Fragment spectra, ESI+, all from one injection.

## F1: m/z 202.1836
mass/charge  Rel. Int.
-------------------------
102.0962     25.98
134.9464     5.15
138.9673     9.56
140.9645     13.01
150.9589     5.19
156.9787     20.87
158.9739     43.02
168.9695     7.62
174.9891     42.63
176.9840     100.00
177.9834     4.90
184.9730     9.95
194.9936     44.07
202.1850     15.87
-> Ion formula probably C11H24NO2+. Much of the strong signal is not assigned to this ion. Retention 0.5 min.

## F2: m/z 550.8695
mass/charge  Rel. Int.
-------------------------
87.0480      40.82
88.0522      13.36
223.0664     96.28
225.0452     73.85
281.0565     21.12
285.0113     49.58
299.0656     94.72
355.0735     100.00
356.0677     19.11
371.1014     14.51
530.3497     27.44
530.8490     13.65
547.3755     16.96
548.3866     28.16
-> Likely siloxane background ion. (p = 0.95). Retention 7.8 min.

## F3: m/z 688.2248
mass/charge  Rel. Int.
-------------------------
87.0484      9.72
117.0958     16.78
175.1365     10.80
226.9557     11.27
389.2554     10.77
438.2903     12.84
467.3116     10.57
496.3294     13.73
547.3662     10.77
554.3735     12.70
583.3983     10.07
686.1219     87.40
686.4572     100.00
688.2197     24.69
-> Unknown. Retention 10.8 min.

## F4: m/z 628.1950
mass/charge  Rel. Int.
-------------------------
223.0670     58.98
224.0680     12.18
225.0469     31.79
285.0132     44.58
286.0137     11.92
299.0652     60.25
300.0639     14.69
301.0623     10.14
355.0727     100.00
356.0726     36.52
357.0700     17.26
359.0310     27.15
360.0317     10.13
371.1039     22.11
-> Likely siloxane background ion. (p = 0.95). Retention 7.9 min.

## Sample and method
Acquired on: impact
This injection: run type: blank; method: LC-MS C18 positive ESI, maXis Impact
Keywords: Chagas, fecal, Trypanosoma cruzi
Repository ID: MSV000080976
